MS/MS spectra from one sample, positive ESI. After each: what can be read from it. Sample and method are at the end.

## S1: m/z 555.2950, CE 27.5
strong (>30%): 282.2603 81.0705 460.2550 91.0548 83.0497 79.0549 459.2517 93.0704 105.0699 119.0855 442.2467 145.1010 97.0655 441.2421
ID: Tentative composition C32H43O8+.
Peak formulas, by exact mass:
79.0549 C6H7+
81.0705 C6H9+
83.0497 C5H7O+
91.0548 C7H7+
93.0704 C7H9+
97.0655 C6H9O+
105.0699 C8H9+
119.0855 C9H11+
145.1010 C11H13+
441.2421 C30H33O3+ (C2H10O5 lost)

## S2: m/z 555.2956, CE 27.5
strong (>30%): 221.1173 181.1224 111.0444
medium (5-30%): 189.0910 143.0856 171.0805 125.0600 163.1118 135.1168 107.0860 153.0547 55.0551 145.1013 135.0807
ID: Tentative composition C32H43O8+.
Peak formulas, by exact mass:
55.0551 C4H7+
107.0860 C8H11+
111.0444 C6H7O2+
125.0600 C7H9O2+
135.0807 C9H11O+
135.1168 C10H15+
143.0856 C11H11+
145.1013 C11H13+
153.0547 C8H9O3+
163.1118 C11H15O+
171.0805 C12H11O+
181.1224 C11H17O2+
189.0910 C12H13O2+
221.1173 C13H17O3+

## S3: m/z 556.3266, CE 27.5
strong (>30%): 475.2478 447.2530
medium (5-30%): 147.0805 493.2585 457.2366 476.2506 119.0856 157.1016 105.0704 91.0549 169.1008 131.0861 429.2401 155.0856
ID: Tentative composition C32H46NO7+.
Peak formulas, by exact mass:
91.0549 C7H7+
105.0704 C8H9+
119.0856 C9H11+
131.0861 C10H11+
147.0805 C10H11O+
155.0856 C12H11+
157.1016 C12H13+
169.1008 C13H13+
447.2530 C29H35O4+ (C3H11NO3 lost)
475.2478 C30H35O5+ (C2H11NO2 lost)
493.2585 C30H37O6+ (C2H9NO lost)

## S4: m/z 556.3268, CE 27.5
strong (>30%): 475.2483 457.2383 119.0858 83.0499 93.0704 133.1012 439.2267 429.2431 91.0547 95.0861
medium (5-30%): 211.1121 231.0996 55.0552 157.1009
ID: Tentative composition C32H46NO7+.
Peak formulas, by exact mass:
55.0552 C4H7+
83.0499 C5H7O+
91.0547 C7H7+
93.0704 C7H9+
95.0861 C7H11+
119.0858 C9H11+
133.1012 C10H13+
157.1009 C12H13+
211.1121 C15H15O+
429.2431 C29H33O3+ (C3H13NO4 lost)
439.2267 C30H31O3+ (C2H15NO4 lost)
457.2383 C30H33O4+ (C2H13NO3 lost)
475.2483 C30H35O5+ (C2H11NO2 lost)

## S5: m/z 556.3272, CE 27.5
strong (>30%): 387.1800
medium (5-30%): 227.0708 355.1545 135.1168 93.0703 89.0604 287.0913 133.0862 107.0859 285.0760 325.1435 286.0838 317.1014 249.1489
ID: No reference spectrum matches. Ranked ion formulas (unconfirmed): C32H46NO7+ (score 0.74, explains 82%). If C32H46NO7+: fragments: 387.1800 C22H27O6+, 355.1545 C21H23O5+, 325.1435 C20H21O4+, 287.0913 C16H15O5+, 285.0760 C16H13O5+, 249.1489 C15H21O3+, 227.0708 C14H11O3+, 135.1168 C10H15+, 107.0859 C8H11+, 93.0703 C7H9+.

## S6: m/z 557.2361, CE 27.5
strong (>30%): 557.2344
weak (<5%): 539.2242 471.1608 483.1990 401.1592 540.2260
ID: Likely formula C28H38O10 ([M+Na]+, ion C28H38NaO10+).

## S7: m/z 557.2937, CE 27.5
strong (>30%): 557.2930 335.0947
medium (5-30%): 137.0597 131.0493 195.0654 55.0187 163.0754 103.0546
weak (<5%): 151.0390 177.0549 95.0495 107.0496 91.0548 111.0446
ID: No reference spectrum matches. Ranked ion formulas (unconfirmed): C26H46NaO11+ (score 0.32, explains 88%); C32H45O6S+ (score 0.18, explains 88%). Small ions: 111.0446 C6H7O2+, 107.0496 C7H7O+, 103.0546 C8H7+, 95.0495 C6H7O+, 91.0548 C7H7+.

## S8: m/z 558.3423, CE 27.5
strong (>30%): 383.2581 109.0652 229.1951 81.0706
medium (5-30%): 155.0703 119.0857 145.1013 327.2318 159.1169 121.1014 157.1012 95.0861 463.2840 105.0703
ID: Tentative composition C32H48NO7+.
Peak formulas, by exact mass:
81.0706 C6H9+
95.0861 C7H11+
105.0703 C8H9+
109.0652 C7H9O+
119.0857 C9H11+
121.1014 C9H13+
145.1013 C11H13+
155.0703 C8H11O3+
157.1012 C12H13+
159.1169 C12H15+
229.1951 C17H25+
327.2318 C22H31O2+
383.2581 C25H35O3+ (C7H13NO4 lost)
463.2840 C30H39O4+ (C2H9NO3 lost)

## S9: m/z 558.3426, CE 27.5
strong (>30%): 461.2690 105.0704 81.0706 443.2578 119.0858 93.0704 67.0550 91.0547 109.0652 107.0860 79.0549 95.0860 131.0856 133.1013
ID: Likely formula C32H44O7 ([M+NH4]+, ion C32H48NO7+).
Peak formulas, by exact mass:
67.0550 C5H7+
79.0549 C6H7+
81.0706 C6H9+
91.0547 C7H7+
93.0704 C7H9+
95.0860 C7H11+
105.0704 C8H9+
107.0860 C8H11+
109.0652 C7H9O+
119.0858 C9H11+
131.0856 C10H11+
133.1013 C10H13+
443.2578 C30H35O3+ (C2H13NO4 lost)
461.2690 C30H37O4+ (C2H11NO3 lost)

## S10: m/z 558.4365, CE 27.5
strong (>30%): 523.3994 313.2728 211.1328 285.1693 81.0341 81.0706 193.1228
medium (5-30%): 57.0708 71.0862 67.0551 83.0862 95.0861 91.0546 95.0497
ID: Tentative composition C31H60NO7+.
Peak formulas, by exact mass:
57.0708 C4H9+
67.0551 C5H7+
71.0862 C5H11+
81.0341 C5H5O+
81.0706 C6H9+
83.0862 C6H11+
91.0546 C7H7+
95.0497 C6H7O+
95.0861 C7H11+
193.1228 C12H17O2+
211.1328 C12H19O3+
285.1693 C15H25O5+
523.3994 C31H55O6+ (H2O + NH3 lost)

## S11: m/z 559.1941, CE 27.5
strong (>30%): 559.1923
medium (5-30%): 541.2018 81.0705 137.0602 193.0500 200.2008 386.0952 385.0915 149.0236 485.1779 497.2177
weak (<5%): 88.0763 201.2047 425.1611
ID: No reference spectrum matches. No confident formula. Small ions: 137.0602 C8H9O2+, 88.0763 C4H10NO+, 81.0705 C6H9+.

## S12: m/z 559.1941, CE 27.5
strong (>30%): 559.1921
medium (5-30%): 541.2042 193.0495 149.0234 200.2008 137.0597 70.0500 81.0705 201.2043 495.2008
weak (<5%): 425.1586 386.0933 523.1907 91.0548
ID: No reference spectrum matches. No confident formula. Small ions: 91.0548 C7H7+, 81.0705 C6H9+. Often a marker: 91.0548 (benzyl or tropylium); isomers are possible.

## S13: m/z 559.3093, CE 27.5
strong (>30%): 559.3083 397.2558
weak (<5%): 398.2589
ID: Tentative composition C26H48NaO11+.
Peak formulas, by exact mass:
397.2558 C20H38NaO6+ (C6H10O5 lost)
559.3083 precursor

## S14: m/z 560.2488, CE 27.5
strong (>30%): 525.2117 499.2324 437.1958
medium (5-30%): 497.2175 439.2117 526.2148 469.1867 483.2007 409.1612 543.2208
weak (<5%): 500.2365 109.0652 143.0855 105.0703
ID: Likely formula C29H34O10 ([M+NH4]+, ion C29H38NO10+).
Peak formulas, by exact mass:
105.0703 C8H9+
109.0652 C7H9O+
143.0855 C11H11+
437.1958 C26H29O6+ (C3H9NO4 lost)
439.2117 C26H31O6+ (C3H7NO4 lost)
469.1867 C26H29O8+ (C3H9NO2 lost)
483.2007 C27H31O8+ (C2H7NO2 lost)
497.2175 C28H33O8+ (CH5NO2 lost)
499.2324 C28H35O8+ (CH3NO2 lost)
525.2117 C29H33O9+ (H2O + NH3 lost)

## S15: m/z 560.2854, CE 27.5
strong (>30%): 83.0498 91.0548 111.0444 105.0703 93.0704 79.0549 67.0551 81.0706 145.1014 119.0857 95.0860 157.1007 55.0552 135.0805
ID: Tentative composition C30H42NO9+.
Peak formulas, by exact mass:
55.0552 C4H7+
67.0551 C5H7+
79.0549 C6H7+
81.0706 C6H9+
83.0498 C5H7O+
91.0548 C7H7+
93.0704 C7H9+
95.0860 C7H11+
105.0703 C8H9+
111.0444 C6H7O2+
119.0857 C9H11+
135.0805 C9H11O+
145.1014 C11H13+
157.1007 C12H13+

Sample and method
Study organism: Schisandra chinensis
Instrument: Q Exactive
Data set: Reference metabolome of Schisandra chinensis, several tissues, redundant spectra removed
